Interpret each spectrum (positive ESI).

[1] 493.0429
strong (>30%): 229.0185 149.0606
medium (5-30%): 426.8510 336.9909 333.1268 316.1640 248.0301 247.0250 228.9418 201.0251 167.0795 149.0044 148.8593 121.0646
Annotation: Tentative composition C18H21O12S2+. This scan alone may not settle the call. Confidence 0.77. RT 186 s.
Fragment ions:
- 121.0646 = C8H9O+
- 149.0044 = C8H5OS+
- 149.0606 = C9H9O2+
- 336.9909 = C7H13O11S2+
Ranked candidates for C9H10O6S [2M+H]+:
- 3-(3-Hydroxyphenyl)propionic acid sulfate, O=C(O)CCc1cccc(OS(=O)(=O)O)c1: 0.30
- something else: 0.70

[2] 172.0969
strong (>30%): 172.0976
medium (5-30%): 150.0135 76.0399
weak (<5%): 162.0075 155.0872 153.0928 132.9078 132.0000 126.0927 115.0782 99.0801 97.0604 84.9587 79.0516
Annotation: Likely formula C8H13NO3 ([M+H]+, ion C8H14NO3+). RT 195 s.

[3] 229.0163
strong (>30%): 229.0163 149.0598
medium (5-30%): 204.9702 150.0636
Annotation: [M+H-H2O]+ of C9H10O6S; a weak lead is 3-(3-Hydroxyphenyl)propionic acid sulfate, O=C(O)CCc1cccc(OS(=O)(=O)O)c1 or something close to it. This ion alone may not settle the call. Confidence 0.53. RT 182 s.
Fragment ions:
- 149.0598 = C9H9O2+
- 229.0163 = C9H9O5S+ (precursor)

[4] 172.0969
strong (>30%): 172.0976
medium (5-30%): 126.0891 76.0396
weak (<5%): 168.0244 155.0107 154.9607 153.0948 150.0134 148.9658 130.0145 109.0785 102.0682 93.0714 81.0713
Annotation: Likely formula C8H13NO3 ([M+H]+, ion C8H14NO3+). RT 195 s.

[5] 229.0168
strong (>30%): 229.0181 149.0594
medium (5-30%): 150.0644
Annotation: Tentative composition C9H9O5S+. Confidence 0.64. RT 185 s.
Fragment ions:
- 149.0594 = C9H9O2+
- 229.0181 = C9H9O5S+ (precursor)

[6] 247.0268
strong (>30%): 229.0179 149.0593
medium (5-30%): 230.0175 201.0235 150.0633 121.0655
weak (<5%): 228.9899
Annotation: [M+H]+ of C9H10O6S, probably 3-(3-Hydroxyphenyl)propionic acid sulfate, O=C(O)CCc1cccc(OS(=O)(=O)O)c1. Confidence 0.75. RT 184 s.
Fragment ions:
- 121.0655 = C8H9O+
- 149.0593 = C9H9O2+
- 229.0179 = C9H9O5S+
Ranked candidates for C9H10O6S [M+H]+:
- 3-(3-Hydroxyphenyl)propionic acid sulfate, O=C(O)CCc1cccc(OS(=O)(=O)O)c1: 0.75
- something else: 0.25

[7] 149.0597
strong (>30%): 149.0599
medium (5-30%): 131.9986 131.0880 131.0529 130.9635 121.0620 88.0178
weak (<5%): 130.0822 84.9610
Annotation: Tentative composition C9H9O2+. This scan alone may not settle the call. RT 183 s.

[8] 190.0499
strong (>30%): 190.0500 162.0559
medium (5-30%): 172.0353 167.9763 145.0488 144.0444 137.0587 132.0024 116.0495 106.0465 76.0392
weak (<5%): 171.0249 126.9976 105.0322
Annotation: [M+H]+ of C10H7NO3, probably Kynurenic acid, O=C(O)c1cc(=O)c2ccccc2[nH]1. Likely class: Quinolines and derivatives. This scan alone may not settle the call. Confidence 0.74. RT 162 s.
Fragment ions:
- 105.0322 = C7H5O+
- 116.0495 = C8H6N+
- 144.0444 = C9H6NO+
- 162.0559 = C9H8NO2+
- 190.0500 = C10H8NO3+ (precursor)
Ranked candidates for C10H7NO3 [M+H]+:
- Kynurenic acid, O=C(O)c1cc(=O)c2ccccc2[nH]1: 0.74
- 8-hydroxy-2-quinolinecarboxylic acid, O=C(O)c1ccc2cccc(O)c2n1: 0.05
- something else: 0.21

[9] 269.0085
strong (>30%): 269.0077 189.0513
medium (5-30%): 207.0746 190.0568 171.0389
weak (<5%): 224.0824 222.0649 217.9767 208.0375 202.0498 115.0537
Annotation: Tentative composition C9H10NaO6S+. This scan alone may not settle the call. Confidence 0.89. RT 183 s.
Fragment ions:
- 189.0513 = C9H10NaO3+
- 269.0077 = C9H10NaO6S+ (precursor)

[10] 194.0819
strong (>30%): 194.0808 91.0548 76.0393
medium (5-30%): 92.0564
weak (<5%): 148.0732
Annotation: Tentative composition C10H12NO3+. This scan alone may not settle the call. Confidence 0.85. RT 190 s.
Fragment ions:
- 76.0393 = C2H6NO2+
- 91.0548 = C7H7+
- 194.0808 = C10H12NO3+ (precursor)

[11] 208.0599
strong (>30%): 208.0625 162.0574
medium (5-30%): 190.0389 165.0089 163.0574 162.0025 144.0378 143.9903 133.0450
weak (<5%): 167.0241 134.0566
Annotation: Ion formula C10H10NO4+; adduct and structure open. This scan alone may not settle the call. RT 179 s.

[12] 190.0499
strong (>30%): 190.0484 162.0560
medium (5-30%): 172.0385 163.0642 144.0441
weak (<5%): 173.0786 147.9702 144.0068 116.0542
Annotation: [M+H]+ of C10H7NO3; best candidate, uncertain: Kynurenic acid, O=C(O)c1cc(=O)c2ccccc2[nH]1. Likely class: Quinolines and derivatives. Confidence 0.66. RT 163 s.
Fragment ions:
- 144.0441 = C9H6NO+
- 162.0560 = C9H8NO2+
- 172.0385 = C10H6NO2+
- 190.0484 = C10H8NO3+ (precursor)
Ranked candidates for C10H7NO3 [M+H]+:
- Kynurenic acid, O=C(O)c1cc(=O)c2ccccc2[nH]1: 0.66
- 8-hydroxy-2-quinolinecarboxylic acid, O=C(O)c1ccc2cccc(O)c2n1: 0.05
- something else: 0.29

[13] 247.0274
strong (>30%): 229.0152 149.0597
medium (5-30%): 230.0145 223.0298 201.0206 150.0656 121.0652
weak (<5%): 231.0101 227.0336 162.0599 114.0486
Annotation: Tentative composition C9H11O6S+. This ion alone may not settle the call. Confidence 0.67. RT 183 s.
Fragment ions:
- 121.0652 = C8H9O+
- 149.0597 = C9H9O2+
- 201.0206 = C8H9O4S+
- 229.0152 = C9H9O5S+

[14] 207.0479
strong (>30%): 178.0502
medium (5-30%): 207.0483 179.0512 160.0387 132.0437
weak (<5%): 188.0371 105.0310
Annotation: Likely formula C10H7NO4 ([M+H]+, ion C10H8NO4+). What was isolated is the M+1 isotope of that ion. Confidence 0.90. RT 161 s.

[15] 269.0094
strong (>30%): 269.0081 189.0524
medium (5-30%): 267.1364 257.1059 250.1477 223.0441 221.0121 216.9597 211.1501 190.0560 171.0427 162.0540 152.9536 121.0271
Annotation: Tentative composition C9H10NaO6S+. This scan alone may not settle the call. RT 176 s.

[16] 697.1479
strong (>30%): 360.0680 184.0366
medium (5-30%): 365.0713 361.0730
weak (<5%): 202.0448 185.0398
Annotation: Tentative composition C30H30N2NaO16+. Likely class: Organooxygen compounds. Confidence 0.87. RT 201 s.
Fragment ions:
- 184.0366 = C9H7NNaO2+

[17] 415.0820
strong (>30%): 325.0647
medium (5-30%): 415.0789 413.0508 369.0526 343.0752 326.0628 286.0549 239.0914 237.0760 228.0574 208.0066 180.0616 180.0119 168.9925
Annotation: Ranked ion formulas (unconfirmed): C16H19N2O9S+ 0.20. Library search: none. RT 167 s.

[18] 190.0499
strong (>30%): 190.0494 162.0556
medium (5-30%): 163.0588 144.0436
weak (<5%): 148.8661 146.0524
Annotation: [M+H]+ of C10H7NO3; best candidate, uncertain: Kynurenic acid, O=C(O)c1cc(=O)c2ccccc2[nH]1. Likely class: Quinolines and derivatives. Confidence 0.68. RT 166 s.
Fragment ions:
- 144.0436 = C9H6NO+
- 162.0556 = C9H8NO2+
- 190.0494 = C10H8NO3+ (precursor)
Ranked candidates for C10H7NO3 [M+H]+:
- Kynurenic acid, O=C(O)c1cc(=O)c2ccccc2[nH]1: 0.68
- 8-hydroxy-2-quinolinecarboxylic acid, O=C(O)c1ccc2cccc(O)c2n1: 0.05
- something else: 0.27

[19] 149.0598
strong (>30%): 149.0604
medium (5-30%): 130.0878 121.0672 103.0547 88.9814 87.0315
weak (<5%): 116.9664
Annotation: Tentative composition C9H9O2+. This scan alone may not settle the call. RT 180 s.

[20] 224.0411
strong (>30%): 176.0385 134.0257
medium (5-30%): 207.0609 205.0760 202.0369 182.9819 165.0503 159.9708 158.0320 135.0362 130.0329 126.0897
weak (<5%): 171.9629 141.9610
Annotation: Likely formula C7H13NO3S2 ([M+H]+, ion C7H14NO3S2+). Confidence 0.81. RT 191 s.
Fragment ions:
- 130.0329 = C5H8NOS+
- 134.0257 = C4H8NO2S+
- 176.0385 = C6H10NO3S+

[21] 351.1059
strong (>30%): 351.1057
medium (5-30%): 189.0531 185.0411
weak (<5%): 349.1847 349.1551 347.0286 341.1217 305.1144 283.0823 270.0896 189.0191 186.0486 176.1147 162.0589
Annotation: Tentative composition C15H20NaO8+. Likely class: Organooxygen compounds. Confidence 0.63. RT 203 s.
Fragment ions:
- 185.0411 = C6H10NaO5+
- 189.0531 = C9H10NaO3+
- 283.0823 = C13H15O7+
- 351.1057 = C15H20NaO8+ (precursor)

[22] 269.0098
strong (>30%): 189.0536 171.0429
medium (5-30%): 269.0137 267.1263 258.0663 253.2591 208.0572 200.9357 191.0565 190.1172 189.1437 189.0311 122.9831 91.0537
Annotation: Tentative composition C9H10NaO6S+. This scan alone may not settle the call. Confidence 0.81. RT 175 s.
Fragment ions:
- 91.0537 = C7H7+
- 171.0429 = C9H8NaO2+
- 189.0536 = C9H10NaO3+

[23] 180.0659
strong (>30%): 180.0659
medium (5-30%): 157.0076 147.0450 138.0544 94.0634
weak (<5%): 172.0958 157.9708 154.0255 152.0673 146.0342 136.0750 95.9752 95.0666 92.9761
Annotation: [M+H]+ of C9H9NO3; best candidate, uncertain: 4-Acetamidobenzoic acid, CC(=O)Nc1ccc(C(=O)O)cc1. RT 198 s.

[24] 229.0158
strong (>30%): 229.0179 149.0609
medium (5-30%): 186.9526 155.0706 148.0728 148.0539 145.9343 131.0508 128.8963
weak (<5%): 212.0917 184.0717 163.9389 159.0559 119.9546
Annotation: Tentative composition C9H9O5S+. This ion alone may not settle the call. Confidence 0.77. RT 178 s.
Fragment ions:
- 149.0609 = C9H9O2+
- 229.0179 = C9H9O5S+ (precursor)

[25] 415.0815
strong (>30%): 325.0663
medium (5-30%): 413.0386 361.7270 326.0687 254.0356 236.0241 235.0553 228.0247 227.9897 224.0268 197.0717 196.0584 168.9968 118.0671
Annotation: Ranked ion formulas (unconfirmed): C16H19N2O9S+ 0.21. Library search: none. RT 168 s.

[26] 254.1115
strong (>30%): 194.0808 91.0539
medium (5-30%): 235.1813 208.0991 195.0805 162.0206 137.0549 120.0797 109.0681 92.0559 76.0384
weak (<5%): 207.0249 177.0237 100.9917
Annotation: No formula scored well. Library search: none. RT 196 s.

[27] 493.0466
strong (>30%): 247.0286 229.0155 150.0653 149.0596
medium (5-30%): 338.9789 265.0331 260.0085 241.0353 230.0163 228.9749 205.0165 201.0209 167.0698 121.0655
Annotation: Tentative composition C18H21O12S2+. Confidence 0.81. RT 185 s.
Fragment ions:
- 121.0655 = C8H9O+
- 149.0596 = C9H9O2+
- 167.0698 = C9H11O3+
- 201.0209 = C8H9O4S+
- 205.0165 = C7H9O5S+
- 338.9789 = C13H7O9S+

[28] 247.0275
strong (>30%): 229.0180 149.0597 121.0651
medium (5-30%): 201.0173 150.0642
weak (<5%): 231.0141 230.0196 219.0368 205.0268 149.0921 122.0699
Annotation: Tentative composition C9H11O6S+. This ion alone may not settle the call. Confidence 0.82. RT 181 s.
Fragment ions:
- 121.0651 = C8H9O+
- 149.0597 = C9H9O2+
- 229.0180 = C9H9O5S+

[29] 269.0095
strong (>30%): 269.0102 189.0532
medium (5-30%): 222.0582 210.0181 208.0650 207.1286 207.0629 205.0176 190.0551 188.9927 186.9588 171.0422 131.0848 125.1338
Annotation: Tentative composition C9H10NaO6S+. This scan alone may not settle the call. Confidence 0.88. RT 184 s.
Fragment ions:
- 171.0422 = C9H8NaO2+
- 189.0532 = C9H10NaO3+
- 205.0176 = C7H9O5S+
- 269.0102 = C9H10NaO6S+ (precursor)

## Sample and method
Sample origin: Mus musculus
Mass spectrometer: Bruker impact HD (Q-TOF)
Preparation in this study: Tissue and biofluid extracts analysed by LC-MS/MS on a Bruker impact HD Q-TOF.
Treatment: poly(I:C) (maternal immune stimulation)
Time: embryonic day 17.5
Material: urine
Study: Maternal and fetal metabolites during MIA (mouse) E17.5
